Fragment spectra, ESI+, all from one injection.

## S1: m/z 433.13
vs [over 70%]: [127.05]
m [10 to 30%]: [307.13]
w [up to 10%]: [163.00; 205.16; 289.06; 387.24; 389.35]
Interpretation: Best ion formula, uncertain: C18H25O12+. The call may need more than this one scan. RT 1114 s. CE 35.

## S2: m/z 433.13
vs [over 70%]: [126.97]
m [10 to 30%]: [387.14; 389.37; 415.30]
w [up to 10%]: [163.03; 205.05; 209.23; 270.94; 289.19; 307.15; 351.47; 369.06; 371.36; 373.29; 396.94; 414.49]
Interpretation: Best ion formula, uncertain: C18H25O12+. The call may need more than this one scan. RT 1116 s. CE 35.

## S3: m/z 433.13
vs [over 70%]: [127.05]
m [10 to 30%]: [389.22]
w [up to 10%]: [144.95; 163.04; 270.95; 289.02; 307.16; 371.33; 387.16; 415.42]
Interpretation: Best ion formula, uncertain: C18H25O12+. The call may need more than this one scan. RT 1124 s. CE 35.

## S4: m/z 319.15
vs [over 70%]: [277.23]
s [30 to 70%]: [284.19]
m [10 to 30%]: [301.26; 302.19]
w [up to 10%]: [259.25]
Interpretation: Best ion formula, uncertain: C18H23O5+. The call may need more than this one scan. RT 1125 s. CE 35.

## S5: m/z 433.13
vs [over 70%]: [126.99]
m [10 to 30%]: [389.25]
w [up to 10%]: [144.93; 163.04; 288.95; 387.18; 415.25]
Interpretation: Best ion formula, uncertain: C18H25O12+. The call may need more than this one scan. RT 1125 s. CE 35.

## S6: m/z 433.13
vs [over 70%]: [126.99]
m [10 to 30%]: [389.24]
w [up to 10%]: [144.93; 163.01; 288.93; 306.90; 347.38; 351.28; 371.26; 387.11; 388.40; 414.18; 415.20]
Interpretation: Best ion formula, uncertain: C18H25O12+. The call may need more than this one scan. RT 1127 s. CE 35.

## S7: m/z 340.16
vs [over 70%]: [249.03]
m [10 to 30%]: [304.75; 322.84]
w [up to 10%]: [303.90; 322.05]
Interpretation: Best ion formula, uncertain: C13H26NO9+. The call may need more than this one scan. RT 1129 s. CE 35.

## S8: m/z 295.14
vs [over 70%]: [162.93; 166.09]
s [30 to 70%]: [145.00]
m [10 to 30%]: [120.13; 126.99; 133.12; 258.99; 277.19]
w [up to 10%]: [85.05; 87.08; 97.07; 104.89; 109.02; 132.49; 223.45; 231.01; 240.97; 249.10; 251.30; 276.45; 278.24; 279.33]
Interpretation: Best ion formula, uncertain: C12H23O8+. The call may need more than this one scan. RT 1129 s. CE 35.

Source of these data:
Listed for the study as a whole: Medicago truncatula, blank sample
Instrument: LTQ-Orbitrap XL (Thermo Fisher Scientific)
Sample metadata: treatment: Unlabeled; organism: Medicago truncatula; tissue: shoot; cultivar: Jemalong A17
Study: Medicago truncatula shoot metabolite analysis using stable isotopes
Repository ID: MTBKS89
